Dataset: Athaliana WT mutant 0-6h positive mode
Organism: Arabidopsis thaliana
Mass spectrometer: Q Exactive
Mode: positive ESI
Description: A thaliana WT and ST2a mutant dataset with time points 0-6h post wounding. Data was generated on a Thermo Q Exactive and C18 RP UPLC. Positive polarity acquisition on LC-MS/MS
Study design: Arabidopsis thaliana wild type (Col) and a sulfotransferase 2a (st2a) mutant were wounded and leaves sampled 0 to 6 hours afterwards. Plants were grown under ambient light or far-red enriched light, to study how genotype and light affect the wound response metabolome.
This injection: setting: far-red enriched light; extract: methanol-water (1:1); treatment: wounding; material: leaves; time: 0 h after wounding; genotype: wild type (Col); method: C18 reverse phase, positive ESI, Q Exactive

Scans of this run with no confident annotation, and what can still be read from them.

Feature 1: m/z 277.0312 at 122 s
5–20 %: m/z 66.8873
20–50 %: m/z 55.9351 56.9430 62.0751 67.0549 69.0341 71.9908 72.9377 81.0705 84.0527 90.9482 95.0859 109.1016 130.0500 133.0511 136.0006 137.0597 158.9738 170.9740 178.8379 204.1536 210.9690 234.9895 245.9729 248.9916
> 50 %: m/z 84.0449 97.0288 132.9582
Main product ions: 97.0288 C5H5O2+, 69.0341 C4H5O+, 67.0549 C5H7+. Tentative composition C6H14O10P+.

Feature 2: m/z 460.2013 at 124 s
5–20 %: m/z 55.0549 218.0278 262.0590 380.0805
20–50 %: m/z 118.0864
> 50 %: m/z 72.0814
By mass alone: 118.0864 C5H12NO2+, 72.0814 C4H10N+, 55.0549 C4H7+.

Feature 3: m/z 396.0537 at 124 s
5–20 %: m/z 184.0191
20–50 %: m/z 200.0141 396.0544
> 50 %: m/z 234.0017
Likely formula C12H23NO7S2 ([M+K]+, ion C12H23KNO7S2+). Class: Organooxygen compounds. This ion alone may not settle the call. (p = 0.88)

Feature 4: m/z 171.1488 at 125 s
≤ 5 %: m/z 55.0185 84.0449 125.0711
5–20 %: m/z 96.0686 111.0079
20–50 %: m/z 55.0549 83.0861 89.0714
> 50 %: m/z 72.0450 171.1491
Main product ions: 89.0714 C3H9N2O+, 72.0450 C3H6NO+, 55.0549 C4H7+. Likely formula C9H18N2O ([M+H]+, ion C9H19N2O+). (p = 0.85).
Possible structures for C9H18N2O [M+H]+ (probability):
- 3-Cyclohexyl-1,1-dimethylurea, CN(C)C(=O)NC1CCCCC1 36%
- other 64%

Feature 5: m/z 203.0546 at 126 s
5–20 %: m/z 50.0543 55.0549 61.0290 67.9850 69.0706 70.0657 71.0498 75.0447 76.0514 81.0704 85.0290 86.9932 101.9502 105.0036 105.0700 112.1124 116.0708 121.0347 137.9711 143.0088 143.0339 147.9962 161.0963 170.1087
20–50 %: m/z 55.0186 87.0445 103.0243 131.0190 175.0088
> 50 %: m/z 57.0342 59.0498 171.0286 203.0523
Mass differences fit CH4O to 171.0286. By mass alone: 59.0498 C3H7O+, 57.0342 C3H5O+, 55.0186 C3H3O+.

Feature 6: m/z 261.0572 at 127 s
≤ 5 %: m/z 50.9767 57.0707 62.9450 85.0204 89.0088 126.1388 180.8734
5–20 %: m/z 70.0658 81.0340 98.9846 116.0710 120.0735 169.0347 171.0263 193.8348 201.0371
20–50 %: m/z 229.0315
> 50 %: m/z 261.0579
Mass differences fit CH4O to 229.0315, C2H4O2 to 201.0371. By mass alone: 81.0340 C5H5O+, 57.0707 C4H9+.

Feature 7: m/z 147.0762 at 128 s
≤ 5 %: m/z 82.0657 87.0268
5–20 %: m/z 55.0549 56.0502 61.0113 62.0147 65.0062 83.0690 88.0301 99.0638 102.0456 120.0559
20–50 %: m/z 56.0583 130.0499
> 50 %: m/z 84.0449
Peaks explained: 130.0499 C5H8NO3+, 84.0449 C4H6NO+, 55.0549 C4H7+. Tentatively Glutamine, NC(=O)CCC(N)C(=O)O (C5H10N2O3, [M+H]+). Class: Carboxylic acids and derivatives. (p = 0.50).
Possible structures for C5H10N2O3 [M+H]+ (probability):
- Glutamine, NC(=O)CCC(N)C(=O)O 50%
- other 50%

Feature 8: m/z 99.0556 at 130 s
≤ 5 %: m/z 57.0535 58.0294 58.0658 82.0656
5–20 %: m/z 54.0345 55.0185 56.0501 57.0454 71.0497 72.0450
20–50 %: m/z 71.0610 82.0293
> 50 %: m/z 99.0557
Peaks explained: 82.0293 C4H4NO+, 71.0610 C3H7N2+. Likely formula C4H6N2O ([M+H]+, ion C4H7N2O+). (p = 0.89).
Possible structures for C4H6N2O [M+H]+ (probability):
- 3-amino-1,3-dihydropyrrol-2-one, NC1C=CNC1=O 5%
- 4,6-dihydro-1H-pyridazin-5-one, O=C1CC=NNC1 4%
- 2,5-diazabicyclo[2.2.0]hexan-3-one, O=C1NC2CNC12 3%
- 4-iminopyrrolidin-2-one, N=C1CNC(=O)C1 3%
- 1,5-diazaspiro[2.3]hexan-4-one, O=C1NCC12CN2 3%
- other 82%
